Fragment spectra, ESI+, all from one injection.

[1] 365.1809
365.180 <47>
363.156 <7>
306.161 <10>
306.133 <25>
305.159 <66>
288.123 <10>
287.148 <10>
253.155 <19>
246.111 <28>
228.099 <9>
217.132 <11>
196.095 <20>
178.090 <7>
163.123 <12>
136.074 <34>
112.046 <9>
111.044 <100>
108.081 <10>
Tentative composition C17H25N4O5+. RT = 1.3 min.
Peak formulas, by exact mass: 108.081: C7H10N+; 111.044: C6H7O2+; 136.074: C8H10NO+; 163.123: C10H15N2+; 196.095: C10H14NO3+ (C7H11N3O2 lost); 217.132: C13H17N2O+ (C4H8N2O4 lost); 246.111: C14H16NO3+ (C3H9N3O2 lost); 253.155: C13H21N2O3+ (C4H4N2O2 lost); 287.148: C15H19N4O2+ (C2H6O3 lost); 288.123: C16H18NO4+ (CH7N3O lost); 305.159: C15H21N4O3+ (C2H4O2 lost); 306.133: C16H20NO5+ (CH5N3 lost); 365.180: C17H25N4O5+ (precursor)

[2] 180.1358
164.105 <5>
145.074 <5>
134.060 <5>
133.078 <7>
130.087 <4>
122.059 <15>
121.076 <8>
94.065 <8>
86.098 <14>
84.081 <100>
Low-mass fragments fit 86.098 C5H12N+, 84.081 C5H10N+. Possible markers: 84.081 (lysine or pipecolate immonium). Tentative formulas, best first: C11H18NO+ (56% of fragment height). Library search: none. RT = 1.2 min

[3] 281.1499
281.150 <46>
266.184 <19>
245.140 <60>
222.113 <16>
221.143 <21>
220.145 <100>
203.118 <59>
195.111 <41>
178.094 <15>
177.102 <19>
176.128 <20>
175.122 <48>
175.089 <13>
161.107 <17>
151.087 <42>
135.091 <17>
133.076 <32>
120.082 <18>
Losses from the precursor: C6H10O4 to 135.091. No confident formula. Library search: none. RT = 1.1 min

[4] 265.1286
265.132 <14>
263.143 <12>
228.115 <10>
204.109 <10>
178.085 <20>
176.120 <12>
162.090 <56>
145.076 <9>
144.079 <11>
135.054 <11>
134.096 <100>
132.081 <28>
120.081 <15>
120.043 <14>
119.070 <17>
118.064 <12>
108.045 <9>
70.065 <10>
Losses from the precursor: C6H10O4 to 119.070. Low-mass fragments fit 70.065 C4H8N+. Tentative formulas, best first: C12H17N4O3+ (80% of fragment height). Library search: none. RT = 1.4 min

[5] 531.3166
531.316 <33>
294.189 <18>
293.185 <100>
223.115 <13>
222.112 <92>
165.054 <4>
Likely Kukoamine A, O=C(CCc1ccc(O)c(O)c1)NCCCNCCCCNCCCNC(=O)CCc1ccc(O)c(O)c1 (C28H42N4O6, [M+H]+). Likely class: Phenols. RT = 1.6 min.
Peak formulas, by exact mass: 165.054: C9H9O3+; 222.112: C12H16NO3+; 531.316: C28H43N4O6+ (precursor)
Candidates for C28H42N4O6 [M+H]+, with the chance of each: Kukoamine A, O=C(CCc1ccc(O)c(O)c1)NCCCNCCCCNCCCNC(=O)CCc1ccc(O)c(O)c1 0.80; Kukoamine B, NCCCN(CCCCNCCCNC(=O)CCc1ccc(O)c(O)c1)C(=O)CCc1ccc(O)c(O)c1 0.14; none of these 0.06

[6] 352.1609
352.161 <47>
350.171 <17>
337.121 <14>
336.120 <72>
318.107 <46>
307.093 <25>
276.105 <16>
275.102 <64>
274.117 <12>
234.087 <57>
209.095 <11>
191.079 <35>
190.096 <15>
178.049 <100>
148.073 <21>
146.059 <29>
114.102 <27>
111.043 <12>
Losses from the precursor: C6H6 to 274.117. No confident formula. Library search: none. RT = 1.3 min

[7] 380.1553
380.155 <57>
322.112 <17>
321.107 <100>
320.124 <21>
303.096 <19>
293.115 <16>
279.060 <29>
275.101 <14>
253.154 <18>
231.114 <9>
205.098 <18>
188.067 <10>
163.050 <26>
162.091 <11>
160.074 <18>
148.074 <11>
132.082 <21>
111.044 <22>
Likely formula C16H21N5O6 ([M+H]+, ion C16H22N5O6+). RT = 1.2 min.
Peak formulas, by exact mass: 111.044: C6H7O2+; 132.082: C9H10N+; 160.074: C10H10NO+; 162.091: C10H12NO+; 163.050: C8H7N2O2+; 205.098: C11H13N2O2+ (C5H9N3O4 lost); 231.114: C13H15N2O2+ (C3H7N3O4 lost); 253.154: C13H21N2O3+ (C3HN3O3 lost); 275.101: C14H15N2O4+ (C2H7N3O2 lost); 279.060: C12H11N2O6+ (C4H11N3 lost); 293.115: C14H17N2O5+ (C2H5N3O lost); 303.096: C15H15N2O5+ (CH7N3O lost); 320.124: C15H18N3O5+ (CH4N2O lost); 321.107: C15H17N2O6+ (CH5N3 lost); 380.155: C16H22N5O6+ (precursor)

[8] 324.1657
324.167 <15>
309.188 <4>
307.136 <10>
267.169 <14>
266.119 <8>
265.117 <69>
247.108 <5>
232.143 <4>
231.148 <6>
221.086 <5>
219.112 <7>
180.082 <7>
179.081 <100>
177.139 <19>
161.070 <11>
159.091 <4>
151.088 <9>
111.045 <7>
Tentative formulas, best first: C19H22N3O2+ (84% of fragment height). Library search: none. RT = 1.9 min

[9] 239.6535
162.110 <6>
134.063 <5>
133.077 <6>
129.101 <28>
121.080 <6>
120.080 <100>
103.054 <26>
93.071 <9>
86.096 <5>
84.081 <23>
No confident formula. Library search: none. RT = 1.8 min

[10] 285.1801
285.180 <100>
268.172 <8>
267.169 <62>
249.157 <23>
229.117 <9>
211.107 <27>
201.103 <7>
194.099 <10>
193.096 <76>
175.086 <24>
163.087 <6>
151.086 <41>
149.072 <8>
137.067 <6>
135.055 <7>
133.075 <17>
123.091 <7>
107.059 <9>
Tentative composition C14H25N2O4+. RT = 1.2 min.
Peak formulas, by exact mass: 107.059: C6H7N2+ (C8H18O4 lost); 123.091: C7H11N2+ (C7H14O4 lost); 133.075: C8H9N2+ (C6H16O4 lost); 135.055: C7H7N2O+ (C7H18O3 lost); 149.072: C8H9N2O+ (C6H16O3 lost); 151.086: C8H11N2O+ (C6H14O3 lost); 201.103: C12H13N2O+ (C2H12O3 lost); 211.107: C10H15N2O3+ (C4H10O lost); 229.117: C10H17N2O4+ (C4H8 lost); 249.157: C14H21N2O2+ (2 H2O lost); 267.169: C14H23N2O3+ (H2O lost); 285.180: C14H25N2O4+ (precursor)

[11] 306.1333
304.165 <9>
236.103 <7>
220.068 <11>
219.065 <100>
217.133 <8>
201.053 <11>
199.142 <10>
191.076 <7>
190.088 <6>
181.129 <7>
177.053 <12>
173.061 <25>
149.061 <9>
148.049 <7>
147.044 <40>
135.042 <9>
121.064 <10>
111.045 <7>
Tentative composition C16H20NO5+. RT = 1.1 min.
Peak formulas, by exact mass: 111.045: C6H7O2+ (C10H13NO3 lost); 121.064: C8H9O+ (C8H11NO4 lost); 135.042: C8H7O2+ (C8H13NO3 lost); 147.044: C9H7O2+ (C7H13NO3 lost); 173.061: C11H9O2+ (C5H11NO3 lost); 177.053: C10H9O3+ (C6H11NO2 lost); 201.053: C12H9O3+ (C4H11NO2 lost); 219.065: C12H11O4+ (C4H9NO lost)

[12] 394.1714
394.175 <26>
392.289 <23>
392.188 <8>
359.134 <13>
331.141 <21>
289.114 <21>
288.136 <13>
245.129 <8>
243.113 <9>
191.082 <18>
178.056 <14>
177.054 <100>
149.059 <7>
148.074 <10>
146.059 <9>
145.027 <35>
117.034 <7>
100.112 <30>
Losses from the precursor: H2O + NH3 to 359.134. Low-mass fragments fit 100.112 C6H14N+. No confident formula. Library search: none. RT = 1.2 min

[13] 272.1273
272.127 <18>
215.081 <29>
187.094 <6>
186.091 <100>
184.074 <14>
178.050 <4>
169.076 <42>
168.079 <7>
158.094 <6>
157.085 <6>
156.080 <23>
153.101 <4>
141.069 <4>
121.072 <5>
Tentative composition C16H18NO3+. RT = 1.5 min.
Peak formulas, by exact mass: 141.069: C11H9+ (C5H9NO3 lost); 156.080: C11H10N+ (C5H8O3 lost); 168.079: C12H10N+ (C4H8O3 lost); 178.050: C9H8NO3+ (C7H10 lost); 184.074: C12H10NO+ (C4H8O2 lost); 186.091: C12H12NO+ (C4H6O2 lost); 272.127: C16H18NO3+ (precursor)

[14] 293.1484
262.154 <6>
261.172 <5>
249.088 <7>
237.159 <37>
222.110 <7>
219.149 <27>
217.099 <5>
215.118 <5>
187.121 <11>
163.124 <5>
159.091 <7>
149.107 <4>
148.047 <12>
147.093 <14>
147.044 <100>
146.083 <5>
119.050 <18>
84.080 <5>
Tentative composition C15H21N2O4+. RT = 1.6 min.
Peak formulas, by exact mass: 84.080: C5H10N+; 119.050: C8H7O+ (C7H14N2O3 lost); 147.044: C9H7O2+ (C6H14N2O2 lost); 149.107: C9H13N2+ (C6H8O4 lost); 159.091: C10H11N2+ (C5H10O4 lost); 163.124: C10H15N2+ (C5H6O4 lost); 187.121: C12H15N2+ (C3H6O4 lost); 215.118: C13H15N2O+ (C2H6O3 lost); 219.149: C13H19N2O+ (C2H2O3 lost); 222.110: C12H16NO3+ (C3H5NO lost); 237.159: C13H21N2O2+ (C2O2 lost); 249.088: C12H13N2O4+ (C3H8 lost)

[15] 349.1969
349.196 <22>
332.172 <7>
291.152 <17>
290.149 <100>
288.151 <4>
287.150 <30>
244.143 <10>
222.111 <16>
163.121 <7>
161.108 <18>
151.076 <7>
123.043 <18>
Tentative formulas, best first: C15H29N2O7+ (89% of fragment height). If C15H29N2O7+: fragments: 332.172 C15H26NO7+, 287.150 C14H23O6+, 222.111 C12H16NO3+, 163.121 C10H15N2+, 161.108 C10H13N2+, 151.076 C9H11O2+, 123.043 C7H7O2+. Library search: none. RT = 1.7 min

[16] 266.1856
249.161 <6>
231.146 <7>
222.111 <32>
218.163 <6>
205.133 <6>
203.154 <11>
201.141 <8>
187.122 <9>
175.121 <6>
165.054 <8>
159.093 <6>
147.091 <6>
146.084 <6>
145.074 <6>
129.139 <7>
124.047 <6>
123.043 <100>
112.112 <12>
Low-mass fragments fit 129.139 C7H17N2+, 112.112 C7H14N+. No confident formula. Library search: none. RT = 1.5 min

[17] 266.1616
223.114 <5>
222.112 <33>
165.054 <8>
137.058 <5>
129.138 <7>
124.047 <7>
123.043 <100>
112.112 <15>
Low-mass fragments fit 129.138 C7H17N2+, 112.112 C7H14N+. Tentative formulas, best first: C12H20N5O2+ (87% of fragment height). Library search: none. RT = 1.5 min

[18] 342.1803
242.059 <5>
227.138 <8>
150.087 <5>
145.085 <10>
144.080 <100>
Tentative composition C19H24N3O3+. RT = 1.7 min.
Peak formulas, by exact mass: 144.080: C10H10N+ (C9H14N2O3 lost); 150.087: C4H12N3O3+ (C15H12 lost); 227.138: C11H19N2O3+ (C8H5N lost)

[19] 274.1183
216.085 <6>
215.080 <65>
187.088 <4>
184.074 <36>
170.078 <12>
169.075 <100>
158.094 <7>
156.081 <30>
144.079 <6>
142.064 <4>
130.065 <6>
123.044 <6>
Tentative formulas, best first: C14H16N3O3+ (73% of fragment height); C13H21ClNO3+ (79% of fragment height). If right, neutral C14H15N3O3, [M+H]+. If C14H16N3O3+: peaks explained: 215.080 C12H11N2O2+, 184.074 C12H10NO+, 169.075 C11H9N2+, 158.094 C11H12N+, 156.081 C11H10N+, 144.079 C10H10N+, 142.064 C10H8N+, 130.065 C9H8N+, 123.044 C7H7O2+. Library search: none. RT = 1.7 min

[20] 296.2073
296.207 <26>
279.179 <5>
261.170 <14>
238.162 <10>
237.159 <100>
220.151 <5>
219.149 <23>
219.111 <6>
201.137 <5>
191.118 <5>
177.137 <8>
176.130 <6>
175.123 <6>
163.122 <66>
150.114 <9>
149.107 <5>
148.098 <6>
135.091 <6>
Losses from the precursor: H2O + NH3 to 261.170. No confident formula. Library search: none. RT = 1.4 min

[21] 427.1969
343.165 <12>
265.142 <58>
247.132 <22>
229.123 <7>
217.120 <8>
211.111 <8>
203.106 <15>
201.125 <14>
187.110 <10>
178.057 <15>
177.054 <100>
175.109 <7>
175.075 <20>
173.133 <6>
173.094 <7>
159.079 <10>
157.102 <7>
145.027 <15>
Tentative composition C21H31O9+. A better scan would help confirm this. RT = 1.9 min.
Peak formulas, by exact mass: 145.027: C9H5O2+; 157.102: C12H13+; 159.079: C11H11O+; 173.094: C12H13O+; 173.133: C13H17+; 175.075: C11H11O2+; 175.109: C12H15O+; 177.054: C10H9O3+; 187.110: C13H15O+; 201.125: C14H17O+; 203.106: C13H15O2+; 211.111: C15H15O+; 217.120: C14H17O2+; 229.123: C15H17O2+ (C6H14O7 lost); 247.132: C15H19O3+ (C6H12O6 lost); 265.142: C15H21O4+ (C6H10O5 lost)

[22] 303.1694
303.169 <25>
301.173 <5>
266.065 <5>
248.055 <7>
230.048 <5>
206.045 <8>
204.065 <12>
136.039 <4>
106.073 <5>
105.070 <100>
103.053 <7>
Tentative composition C17H23N2O3+. RT = 1.0 min.
Peak formulas, by exact mass: 103.053: C8H7+; 105.070: C8H9+ (C9H14N2O3 lost); 136.039: C7H6NO2+ (C10H17NO lost); 204.065: C11H10NO3+ (C6H13N lost); 303.169: C17H23N2O3+ (precursor)

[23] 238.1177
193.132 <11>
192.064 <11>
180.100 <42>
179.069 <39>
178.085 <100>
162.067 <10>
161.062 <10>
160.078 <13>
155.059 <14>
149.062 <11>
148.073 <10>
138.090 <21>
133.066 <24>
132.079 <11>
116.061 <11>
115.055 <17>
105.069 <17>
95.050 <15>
Tentative composition C11H16N3O3+. Another ion of the same compound would help confirm this. RT = 1.3 min.
Peak formulas, by exact mass: 95.050: C6H7O+ (C5H9N3O2 lost); 105.069: C8H9+ (C3H7N3O3 lost); 115.055: C9H7+ (C2H9N3O3 lost); 132.079: C9H10N+ (C2H6N2O3 lost); 133.066: C9H9O+ (C2H7N3O2 lost); 138.090: C8H12NO+ (C3H4N2O2 lost); 155.059: C10H7N2+ (CH9NO3 lost); 178.085: C10H12NO2+ (CH4N2O lost); 179.069: C10H11O3+ (CH5N3 lost); 180.100: C10H14NO2+ (CH2N2O lost); 192.064: C10H10NO3+ (CH6N2 lost)

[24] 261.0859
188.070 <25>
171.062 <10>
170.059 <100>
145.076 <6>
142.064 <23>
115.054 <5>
[M+H]+ of C13H12N2O4; best candidate, uncertain: O=C(O)C1Cc2c([nH]c3ccccc23)C(C(=O)O)N1. RT = 1.5 min.
Peak formulas, by exact mass: 115.054: C9H7+ (C4H6N2O4 lost); 142.064: C10H8N+ (C3H5NO4 lost); 145.076: C9H9N2+ (C4H4O4 lost); 170.059: C11H8NO+ (C2H5NO3 lost); 188.070: C11H10NO2+ (C2H3NO2 lost)
Candidates for C13H12N2O4 [M+H]+, with the chance of each: O=C(O)C1Cc2c([nH]c3ccccc23)C(C(=O)O)N1 0.59; none of these 0.41

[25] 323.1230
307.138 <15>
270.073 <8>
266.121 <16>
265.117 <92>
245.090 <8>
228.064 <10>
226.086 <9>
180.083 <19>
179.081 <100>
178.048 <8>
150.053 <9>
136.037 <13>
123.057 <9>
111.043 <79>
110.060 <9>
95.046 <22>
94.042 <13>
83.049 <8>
Tentative composition C15H19N2O6+. RT = 1.8 min.
Peak formulas, by exact mass: 83.049: C5H7O+; 110.060: C6H8NO+; 111.043: C6H7O2+; 136.037: C7H6NO2+ (C8H13NO4 lost); 150.053: C8H8NO2+ (C7H11NO4 lost); 178.048: C9H8NO3+ (C6H11NO3 lost); 179.081: C9H11N2O2+ (C6H8O4 lost); 226.086: C14H12NO2+ (CH7NO4 lost); 228.064: C13H10NO3+ (C2H9NO3 lost); 245.090: C13H13N2O3+ (C2H6O3 lost); 265.117: C13H17N2O4+ (C2H2O2 lost); 270.073: C15H12NO4+ (2 H2O + NH3 lost)

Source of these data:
Sample origin: Solanum tuberosum
Instrument: maXis
Preparation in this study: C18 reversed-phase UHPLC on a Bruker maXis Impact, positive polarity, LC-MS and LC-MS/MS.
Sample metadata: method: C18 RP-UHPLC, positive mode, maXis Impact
Title: Food potato 2018
Repository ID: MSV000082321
